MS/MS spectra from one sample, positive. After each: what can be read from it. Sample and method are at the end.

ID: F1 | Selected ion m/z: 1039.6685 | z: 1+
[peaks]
- [104.1067,55] (C5H14NO+)
- [124.9996,3]
- [184.0731,100] (C5H15NO4P+)
- [185.0769,2]
- [258.1097,3]
- [337.2735,3]
- [502.3290,16]
- [503.3323,3]
- [520.3393,91]
- [521.3417,14]
Result: Best ion formula, uncertain: C52H101N2O14P2+. Class: Glycerophospholipids. RT = 409 s

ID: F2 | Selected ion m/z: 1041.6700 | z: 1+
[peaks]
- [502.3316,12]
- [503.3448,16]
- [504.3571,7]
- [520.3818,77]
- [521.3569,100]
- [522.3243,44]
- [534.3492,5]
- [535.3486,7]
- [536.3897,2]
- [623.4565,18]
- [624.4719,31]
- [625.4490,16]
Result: Best ion formula, uncertain: C52H101N2O14P2+. What was isolated is the M+2 isotope of that ion. RT = 410 s

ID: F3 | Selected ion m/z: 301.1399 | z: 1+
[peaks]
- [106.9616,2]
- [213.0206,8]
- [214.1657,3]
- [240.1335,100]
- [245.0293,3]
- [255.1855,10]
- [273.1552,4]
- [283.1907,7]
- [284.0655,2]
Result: Best ion formula, uncertain: C16H22NaO4+. A better scan would help confirm this. RT = 422 s

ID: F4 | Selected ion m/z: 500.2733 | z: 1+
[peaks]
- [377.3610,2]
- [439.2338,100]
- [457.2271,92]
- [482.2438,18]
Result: Composition C23H44NNaO7P+; not identified further. A better scan would help confirm this. Some main peaks are unassigned, so the spectrum may be mixed. RT = 424 s

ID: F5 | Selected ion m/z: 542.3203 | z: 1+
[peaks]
- [104.1066,40] (C5H14NO+)
- [146.9815,13] (C2H5NaO4P+)
- [337.2733,6] (C21H37O3+)
- [483.2469,100] (C23H41NaO7P+ loss of C3H9N)
- [542.3202,8] (C26H50NNaO7P+ precursor)
Result: C26H50NNaO7P+; most likely C26H50NO7P as [M+Na]+. No structure assigned. Class: Glycerophospholipids. RT = 427 s

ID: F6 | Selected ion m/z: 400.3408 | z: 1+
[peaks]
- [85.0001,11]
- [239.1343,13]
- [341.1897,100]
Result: Composition C23H46NO4+; not identified further. A better scan would help confirm this. Some main peaks are unassigned, so the spectrum may be mixed. RT = 432 s

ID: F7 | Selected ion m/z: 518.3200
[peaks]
- [146.9816,61] (C2H5NaO4P+)
- [313.2732,36] (C19H37O3+)
- [335.2553,2]
- [459.2475,100] (C21H41NaO7P+ loss of C3H9N)
- [518.3214,37] (C24H50NNaO7P+ precursor)
Result: A weak lead: LPC 16:0, C24H50NO7P, [M+Na]+. RT = 433 s

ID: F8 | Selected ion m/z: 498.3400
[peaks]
- [184.0466,77]
- [185.0467,32] (C11H7NO2+•)
- [186.0449,22]
- [478.3688,4]
- [479.3290,20]
- [480.3298,100] (C27H46NO6+ loss of H2O)
Result: Best ion formula, uncertain: C27H48NO7+. A better scan would help confirm this. RT = 434 s

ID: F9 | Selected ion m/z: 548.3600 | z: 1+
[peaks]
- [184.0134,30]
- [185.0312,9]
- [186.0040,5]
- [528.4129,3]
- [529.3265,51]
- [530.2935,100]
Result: Best ion formula, uncertain: C28H53NO7P+. What was isolated is the M+2 isotope of that ion. RT = 436 s

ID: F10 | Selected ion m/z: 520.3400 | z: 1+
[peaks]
- [104.1067,38] (C5H14NO+)
- [146.9816,7]
- [184.0730,100] (C5H15NO4P+)
- [258.1095,3]
- [314.2771,2]
- [315.2797,2]
- [460.2514,4]
- [461.2539,5]
- [502.3289,8] (C26H49NO6P+ loss of H2O)
- [520.3386,19] (C26H51NO7P+ precursor)
Result: C26H51NO7P+; most likely C26H50NO7P as [M+H]+. No structure assigned. RT = 439 s

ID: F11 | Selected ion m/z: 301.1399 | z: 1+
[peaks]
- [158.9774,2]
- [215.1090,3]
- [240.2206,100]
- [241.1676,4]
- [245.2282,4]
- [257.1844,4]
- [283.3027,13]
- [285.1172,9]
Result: Composition C16H22NaO4+; not identified further. Another ion of the same compound would help confirm this. RT = 442 s

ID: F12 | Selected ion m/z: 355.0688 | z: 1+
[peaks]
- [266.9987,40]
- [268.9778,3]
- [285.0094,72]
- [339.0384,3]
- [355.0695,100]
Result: Likely siloxane background ion. RT = 444 s

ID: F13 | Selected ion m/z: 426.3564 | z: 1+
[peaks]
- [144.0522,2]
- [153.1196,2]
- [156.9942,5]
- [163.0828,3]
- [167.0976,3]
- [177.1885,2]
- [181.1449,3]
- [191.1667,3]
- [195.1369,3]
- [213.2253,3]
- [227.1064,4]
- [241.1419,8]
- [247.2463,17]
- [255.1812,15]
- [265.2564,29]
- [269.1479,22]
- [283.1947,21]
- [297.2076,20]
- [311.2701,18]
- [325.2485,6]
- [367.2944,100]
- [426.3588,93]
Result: Best ion formula, uncertain: C25H48NO4+. A better scan would help confirm this. Some main peaks are unassigned, so the spectrum may be mixed. RT = 447 s

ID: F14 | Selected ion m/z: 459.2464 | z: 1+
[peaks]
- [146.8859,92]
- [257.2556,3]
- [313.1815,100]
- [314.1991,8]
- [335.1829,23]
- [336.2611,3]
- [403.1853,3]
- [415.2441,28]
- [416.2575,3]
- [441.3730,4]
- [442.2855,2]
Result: Best ion formula, uncertain: C21H41NaO7P+. A better scan would help confirm this. RT = 456 s

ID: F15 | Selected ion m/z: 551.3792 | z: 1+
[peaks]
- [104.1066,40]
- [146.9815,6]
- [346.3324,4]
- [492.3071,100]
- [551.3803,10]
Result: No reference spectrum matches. No confident formula. Losses from the precursor: C3H9N to 492.3071. Low-mass fragments fit 104.1066 C5H14NO+. RT = 463 s

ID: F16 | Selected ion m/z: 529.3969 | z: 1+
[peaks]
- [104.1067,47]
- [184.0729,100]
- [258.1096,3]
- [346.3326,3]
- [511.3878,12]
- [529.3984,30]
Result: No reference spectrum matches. Formula candidates: C25H58N2O7P+ (score 0.49, explains 100%). Losses from the precursor: H2O to 511.3878. Low-mass fragments fit 104.1067 C5H14NO+. RT = 465 s

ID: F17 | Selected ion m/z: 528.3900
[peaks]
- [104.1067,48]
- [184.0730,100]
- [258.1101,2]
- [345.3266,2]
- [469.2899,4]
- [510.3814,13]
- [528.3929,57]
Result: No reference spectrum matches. No confident formula. Losses from the precursor: H2O to 510.3814. Low-mass fragments fit 104.1067 C5H14NO+. RT = 466 s

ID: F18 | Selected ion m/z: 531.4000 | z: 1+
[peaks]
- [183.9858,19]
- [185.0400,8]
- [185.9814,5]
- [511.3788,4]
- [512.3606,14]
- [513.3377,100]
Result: Best ion formula, uncertain: C33H55O5+. A better scan would help confirm this. Some main peaks are unassigned, so the spectrum may be mixed. RT = 468 s

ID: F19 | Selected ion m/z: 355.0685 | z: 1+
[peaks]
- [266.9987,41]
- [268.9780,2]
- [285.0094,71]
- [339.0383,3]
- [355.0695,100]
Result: Likely siloxane background ion. RT = 470 s

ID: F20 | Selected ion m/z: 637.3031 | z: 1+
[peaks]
- [337.0242,8]
- [393.0870,21] (C15H23O8P2+)
- [394.0904,3]
- [469.1184,5] (C21H27O8P2+)
- [525.1810,40] (C25H35O8P2+)
- [526.1844,9]
- [581.2436,100] (C29H43O8P2+ loss of C4H8)
- [582.2467,26]
- [637.3068,15] (C33H51O8P2+ precursor)
Result: Best ion formula, uncertain: C33H51O8P2+. RT = 470 s.
Possible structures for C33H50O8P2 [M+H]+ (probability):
  CC(C)(C)c1ccc(OP2(=O)OCC3(CO2)COP(=O)(Oc2ccc(C(C)(C)C)cc2C(C)(C)C)OC3)c(C(C)(C)C)c1: 0.47
  none of these: 0.53

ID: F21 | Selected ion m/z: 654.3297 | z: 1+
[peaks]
- [98.9297,4]
- [158.9476,4] (C4O5P+)
- [181.0259,8] (C5H10O5P+)
- [184.0730,45] (C5H15NO4P+)
- [201.8528,4]
- [230.0923,7]
- [283.1096,7] (C14H20O4P+)
- [289.8638,3]
- [313.1194,13] (C15H22O5P+)
- [332.8370,4]
- [339.2879,4]
- [369.1820,82] (C19H30O5P+)
- [393.0832,9]
- [446.4458,4]
- [454.4961,3]
- [491.9794,3]
- [525.1829,20]
- [542.2048,28] (C25H38NO8P2+)
- [581.2424,90] (C29H43O8P2+ loss of C4H11N)
- [598.2684,97] (C29H46NO8P2+ loss of C4H8)
- [637.3052,71] (C33H51O8P2+ loss of NH3)
- [654.3307,100] (C33H54NO8P2+ precursor)
Result: Best ion formula, uncertain: C33H54NO8P2+. A better scan would help confirm this. RT = 472 s

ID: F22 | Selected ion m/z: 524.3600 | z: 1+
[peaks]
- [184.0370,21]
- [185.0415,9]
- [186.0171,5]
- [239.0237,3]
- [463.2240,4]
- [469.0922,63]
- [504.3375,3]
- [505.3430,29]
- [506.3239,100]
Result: Composition C26H53NO7P+; not identified further. What was isolated is the M+2 isotope of that ion. RT = 474 s

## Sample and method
Organism or sample type: Homo sapiens
Mass spectrometer: LTQ Velos ETD
Material: blood plasma
Method: LC-MS/MS lipidomics positive mode
Clinical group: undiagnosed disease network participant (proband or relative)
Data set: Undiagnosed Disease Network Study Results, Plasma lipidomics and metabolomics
